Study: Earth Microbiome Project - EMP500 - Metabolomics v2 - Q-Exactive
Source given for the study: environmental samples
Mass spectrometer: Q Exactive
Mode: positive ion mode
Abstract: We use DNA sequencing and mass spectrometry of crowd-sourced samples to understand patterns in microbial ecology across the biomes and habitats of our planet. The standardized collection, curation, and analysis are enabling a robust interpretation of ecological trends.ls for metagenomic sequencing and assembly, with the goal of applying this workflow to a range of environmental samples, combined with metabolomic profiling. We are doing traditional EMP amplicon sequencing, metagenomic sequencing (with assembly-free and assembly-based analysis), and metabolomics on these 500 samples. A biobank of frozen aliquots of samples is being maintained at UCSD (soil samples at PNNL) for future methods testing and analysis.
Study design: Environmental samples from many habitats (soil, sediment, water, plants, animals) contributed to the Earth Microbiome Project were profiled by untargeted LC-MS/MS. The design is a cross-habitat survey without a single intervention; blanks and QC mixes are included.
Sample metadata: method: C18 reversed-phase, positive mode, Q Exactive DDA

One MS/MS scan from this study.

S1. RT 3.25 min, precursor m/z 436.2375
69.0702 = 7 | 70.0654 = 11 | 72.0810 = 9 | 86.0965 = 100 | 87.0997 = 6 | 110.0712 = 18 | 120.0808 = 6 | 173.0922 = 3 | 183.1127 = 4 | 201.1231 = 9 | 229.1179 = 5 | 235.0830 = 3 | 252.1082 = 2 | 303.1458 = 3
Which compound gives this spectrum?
Fragments with one fitting formula: 120.0808 C8H10N+, 110.0712 C5H8N3+, 86.0965 C5H12N+, 72.0810 C4H10N+, 70.0654 C4H8N+, 69.0702 C5H9+. Candidate ion formulas, none certain: C21H34N5O3S+ (90% of fragment height).
